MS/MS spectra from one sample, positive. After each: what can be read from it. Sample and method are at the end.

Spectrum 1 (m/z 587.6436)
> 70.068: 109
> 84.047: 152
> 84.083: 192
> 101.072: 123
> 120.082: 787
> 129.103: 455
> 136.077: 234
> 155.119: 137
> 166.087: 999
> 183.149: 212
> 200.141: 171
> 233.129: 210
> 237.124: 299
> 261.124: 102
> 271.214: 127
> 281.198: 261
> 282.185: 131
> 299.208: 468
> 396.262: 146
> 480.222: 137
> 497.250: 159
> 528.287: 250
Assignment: Low-mass fragments fit 136.077 C8H10NO+, 129.103 C6H13N2O+, 120.082 C8H10N+. Commonly read as 136.077 (tyrosine immonium), 120.082 (phenylalanine immonium), though other structures fit. Elutes at 4.0 min.

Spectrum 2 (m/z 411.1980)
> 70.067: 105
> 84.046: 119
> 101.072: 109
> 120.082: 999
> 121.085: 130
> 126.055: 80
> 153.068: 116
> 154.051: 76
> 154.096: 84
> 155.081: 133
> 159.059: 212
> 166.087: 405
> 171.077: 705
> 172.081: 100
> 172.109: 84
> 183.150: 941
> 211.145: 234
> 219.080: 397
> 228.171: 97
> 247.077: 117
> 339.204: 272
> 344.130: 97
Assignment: Low-mass fragments fit 126.055 C6H8NO2+, 101.072 C4H9N2O+. Elutes at 4.2 min.

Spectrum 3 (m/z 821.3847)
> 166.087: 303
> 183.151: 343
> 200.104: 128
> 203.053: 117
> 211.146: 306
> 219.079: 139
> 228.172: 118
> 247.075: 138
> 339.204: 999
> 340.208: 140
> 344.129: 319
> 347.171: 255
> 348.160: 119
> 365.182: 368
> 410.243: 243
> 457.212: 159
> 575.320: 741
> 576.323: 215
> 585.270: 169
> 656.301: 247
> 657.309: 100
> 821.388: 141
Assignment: Ion C37H57N8O11S+, likely [M+H]+ of C37H56N8O11S; structure open. Estimated probability 0.90. Elutes at 4.2 min.
Fragment ions: 200.104 C8H14N3O3+; 821.388 precursor
Possible structures for C37H56N8O11S [M+H]+ (probability): CCC(C)C(NC(=O)C1CCCN1C(=O)C(CCSC)NC(=O)C(N)CC(=O)O)C(=O)NC(CCC(N)=O)C(=O)NC(C)C(=O)NC(Cc1ccccc1)C(=O)O 21%; CCC(C)C(NC(=O)C1CCCN1C(=O)C(CC(=O)O)NC(=O)C(N)CCSC)C(=O)NC(CCC(N)=O)C(=O)NC(C)C(=O)NC(Cc1ccccc1)C(=O)O (in silico) 7%; something else 72%

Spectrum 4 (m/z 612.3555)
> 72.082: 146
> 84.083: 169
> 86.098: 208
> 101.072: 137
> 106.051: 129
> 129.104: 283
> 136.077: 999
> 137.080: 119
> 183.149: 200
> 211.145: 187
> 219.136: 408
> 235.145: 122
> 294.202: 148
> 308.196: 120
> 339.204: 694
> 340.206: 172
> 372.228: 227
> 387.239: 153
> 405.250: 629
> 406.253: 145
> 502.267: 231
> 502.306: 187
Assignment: Low-mass fragments fit 136.077 C8H10NO+. Commonly read as 136.077 (tyrosine immonium), though other structures fit. Elutes at 4.2 min.

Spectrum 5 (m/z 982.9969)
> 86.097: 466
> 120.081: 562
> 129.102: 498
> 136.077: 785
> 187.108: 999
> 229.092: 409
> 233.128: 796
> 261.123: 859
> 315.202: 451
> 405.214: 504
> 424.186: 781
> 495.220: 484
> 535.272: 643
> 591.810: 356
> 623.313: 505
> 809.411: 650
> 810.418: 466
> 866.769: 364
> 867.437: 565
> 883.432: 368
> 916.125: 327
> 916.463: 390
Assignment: Low-mass fragments fit 120.081 C8H10N+, 86.097 C5H12N+. Commonly read as 120.081 (phenylalanine immonium), 86.097 (leucine or isoleucine immonium), though other structures fit. Elutes at 4.5 min.

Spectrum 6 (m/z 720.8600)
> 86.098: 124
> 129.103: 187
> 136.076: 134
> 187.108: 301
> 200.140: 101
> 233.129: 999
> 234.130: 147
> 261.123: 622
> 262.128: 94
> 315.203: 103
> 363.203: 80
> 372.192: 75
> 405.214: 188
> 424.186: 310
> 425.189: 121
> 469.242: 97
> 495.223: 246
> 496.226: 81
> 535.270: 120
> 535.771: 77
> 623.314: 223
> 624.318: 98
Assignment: Low-mass fragments fit 136.076 C8H10NO+, 129.103 C6H13N2O+. Elutes at 4.6 min.

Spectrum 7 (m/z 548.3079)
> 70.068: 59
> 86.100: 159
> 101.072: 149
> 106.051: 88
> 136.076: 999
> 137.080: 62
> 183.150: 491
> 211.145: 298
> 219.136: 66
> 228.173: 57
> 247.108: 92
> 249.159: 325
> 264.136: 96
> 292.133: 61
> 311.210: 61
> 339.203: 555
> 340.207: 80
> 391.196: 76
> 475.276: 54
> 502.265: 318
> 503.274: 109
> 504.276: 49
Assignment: Best ion formula, uncertain: C26H46NO11+. This scan alone may not settle the call. Estimated probability 0.70. Elutes at 4.6 min.
Fragment ions: 264.136 C18H18NO+; 292.133 C19H18NO2+; 339.203 C15H31O8+; 391.196 C18H31O9+; 502.265 C24H40NO10+ (C2H6O lost); 503.274 C24H41NO10+•

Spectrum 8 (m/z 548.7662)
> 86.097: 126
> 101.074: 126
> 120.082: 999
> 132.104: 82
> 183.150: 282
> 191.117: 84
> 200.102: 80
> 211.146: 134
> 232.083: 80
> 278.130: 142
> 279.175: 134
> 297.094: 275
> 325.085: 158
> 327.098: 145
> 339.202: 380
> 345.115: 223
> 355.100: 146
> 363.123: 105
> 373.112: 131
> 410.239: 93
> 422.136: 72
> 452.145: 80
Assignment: Low-mass fragments fit 120.082 C8H10N+, 86.097 C5H12N+. Commonly read as 120.082 (phenylalanine immonium), though other structures fit. Elutes at 4.7 min.

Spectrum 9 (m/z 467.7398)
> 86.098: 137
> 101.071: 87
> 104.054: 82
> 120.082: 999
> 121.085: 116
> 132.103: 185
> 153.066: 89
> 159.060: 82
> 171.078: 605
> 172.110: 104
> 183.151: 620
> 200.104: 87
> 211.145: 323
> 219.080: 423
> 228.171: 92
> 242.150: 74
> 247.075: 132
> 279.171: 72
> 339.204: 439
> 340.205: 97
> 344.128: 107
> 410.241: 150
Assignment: Low-mass fragments fit 132.103 C6H14NO2+, 101.071 C4H9N2O+. Elutes at 4.8 min.

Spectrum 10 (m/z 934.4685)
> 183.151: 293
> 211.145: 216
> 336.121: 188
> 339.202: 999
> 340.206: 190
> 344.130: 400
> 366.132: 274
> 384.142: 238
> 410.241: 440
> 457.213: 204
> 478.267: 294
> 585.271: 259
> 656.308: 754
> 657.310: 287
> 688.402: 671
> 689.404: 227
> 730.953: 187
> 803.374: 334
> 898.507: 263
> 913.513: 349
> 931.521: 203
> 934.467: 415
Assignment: Ion C43H68N9O12S+, likely [M+H]+ of C43H67N9O12S; structure open. Likely class: Polypeptides. Estimated probability 0.85. Elutes at 4.8 min.

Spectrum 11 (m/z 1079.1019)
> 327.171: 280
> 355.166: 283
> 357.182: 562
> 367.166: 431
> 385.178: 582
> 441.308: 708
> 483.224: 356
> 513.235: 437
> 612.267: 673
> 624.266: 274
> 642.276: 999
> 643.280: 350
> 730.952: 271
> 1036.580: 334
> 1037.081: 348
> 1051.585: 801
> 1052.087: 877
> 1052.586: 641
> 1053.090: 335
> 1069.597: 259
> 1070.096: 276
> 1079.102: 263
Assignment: Losses from the precursor: HCN to 1052.087. Elutes at 4.9 min.

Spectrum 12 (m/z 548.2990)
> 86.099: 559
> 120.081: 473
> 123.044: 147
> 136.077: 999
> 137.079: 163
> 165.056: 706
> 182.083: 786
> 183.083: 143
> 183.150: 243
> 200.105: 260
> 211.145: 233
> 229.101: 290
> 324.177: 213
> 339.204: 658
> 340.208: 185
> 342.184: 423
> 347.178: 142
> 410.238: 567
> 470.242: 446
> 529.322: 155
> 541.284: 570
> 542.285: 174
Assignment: Low-mass fragments fit 120.081 C8H10N+. Commonly read as 120.081 (phenylalanine immonium), though other structures fit. Elutes at 5.0 min.

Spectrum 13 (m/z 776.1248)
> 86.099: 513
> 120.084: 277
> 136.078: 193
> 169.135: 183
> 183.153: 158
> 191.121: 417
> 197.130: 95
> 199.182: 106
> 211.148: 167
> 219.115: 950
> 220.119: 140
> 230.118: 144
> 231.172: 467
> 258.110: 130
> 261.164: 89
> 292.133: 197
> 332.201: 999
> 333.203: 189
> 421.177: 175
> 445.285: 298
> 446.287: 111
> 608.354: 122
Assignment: Low-mass fragments fit 169.135 C9H17N2O+. Elutes at 5.3 min.

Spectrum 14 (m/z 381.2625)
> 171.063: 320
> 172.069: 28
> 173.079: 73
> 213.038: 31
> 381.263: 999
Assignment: Best ion formula, uncertain: C20H38NaO5+. Estimated probability 0.67. Elutes at 6.4 min.
Fragment ions: 171.063 C6H12NaO4+; 173.079 C6H14NaO4+; 381.263 precursor

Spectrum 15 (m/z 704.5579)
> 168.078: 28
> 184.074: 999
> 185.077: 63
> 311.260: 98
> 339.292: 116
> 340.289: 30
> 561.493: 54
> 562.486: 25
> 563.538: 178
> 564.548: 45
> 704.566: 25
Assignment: Best ion formula, uncertain: C39H79NO7P+. Likely class: Glycerophospholipids. Estimated probability 0.87. Elutes at 8.6 min.
Fragment ions: 184.074 C5H15NO4P+; 339.292 C24H37N+•; 563.538 C37H71O3+; 704.566 precursor

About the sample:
Source given for the study: food metagenome
Acquired on: maXis
Study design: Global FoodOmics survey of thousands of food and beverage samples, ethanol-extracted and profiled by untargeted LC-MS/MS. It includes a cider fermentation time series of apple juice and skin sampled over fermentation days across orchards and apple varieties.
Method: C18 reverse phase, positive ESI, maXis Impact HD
Material: food
Extract: ethanol-water
Dataset: GFOP - Food - Plate1-26;28
Tags: Food, Global FoodOmics, GFOP, Beverage
